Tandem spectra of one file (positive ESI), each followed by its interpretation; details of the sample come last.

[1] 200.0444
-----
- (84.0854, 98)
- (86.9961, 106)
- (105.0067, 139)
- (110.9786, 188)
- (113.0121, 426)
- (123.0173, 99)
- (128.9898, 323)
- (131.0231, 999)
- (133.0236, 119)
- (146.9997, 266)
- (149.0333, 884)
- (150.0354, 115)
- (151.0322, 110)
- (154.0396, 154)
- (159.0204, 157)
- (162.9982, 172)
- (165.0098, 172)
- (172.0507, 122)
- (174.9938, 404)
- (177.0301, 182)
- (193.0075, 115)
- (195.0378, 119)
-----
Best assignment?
Mass differences fit CO to 172.0507, CH2O2 to 154.0396. Observed at 30 s.

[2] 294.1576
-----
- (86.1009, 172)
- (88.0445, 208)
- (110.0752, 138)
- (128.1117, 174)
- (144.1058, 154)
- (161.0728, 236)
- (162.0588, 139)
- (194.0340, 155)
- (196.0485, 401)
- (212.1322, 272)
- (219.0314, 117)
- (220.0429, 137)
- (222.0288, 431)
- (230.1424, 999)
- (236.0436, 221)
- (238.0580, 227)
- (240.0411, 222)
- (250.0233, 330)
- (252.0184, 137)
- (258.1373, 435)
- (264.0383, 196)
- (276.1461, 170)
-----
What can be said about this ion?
Likely calcium adduct ion: CaC9H26N4O4+. Observed at 31 s.

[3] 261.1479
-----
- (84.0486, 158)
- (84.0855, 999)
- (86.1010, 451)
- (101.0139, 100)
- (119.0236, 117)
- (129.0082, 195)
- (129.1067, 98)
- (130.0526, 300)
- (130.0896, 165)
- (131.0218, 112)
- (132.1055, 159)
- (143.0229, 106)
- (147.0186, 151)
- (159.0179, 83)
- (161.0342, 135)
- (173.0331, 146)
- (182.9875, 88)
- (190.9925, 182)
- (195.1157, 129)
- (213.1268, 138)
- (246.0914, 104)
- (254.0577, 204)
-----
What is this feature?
Ion formula probably C11H21N2O5+. A better scan would help confirm this. Some main peaks are unassigned, so the spectrum may be mixed. Observed at 35 s.

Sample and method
Organism or sample type: Mus musculus
Mass spectrometer: impact
Sample metadata: infection phase: post; material: feces; health: Chagas disease (infected); method: LC-MS C18 positive ESI, maXis Impact; extract: 50% methanol; treatment: Trypanosoma cruzi infection (CL+Luc); latitude and longitude as deposited: 32.84 N, 117.26 W; time: day 10 post-infection
Tags: Chagas, fecal, Trypanosoma cruzi
Accession: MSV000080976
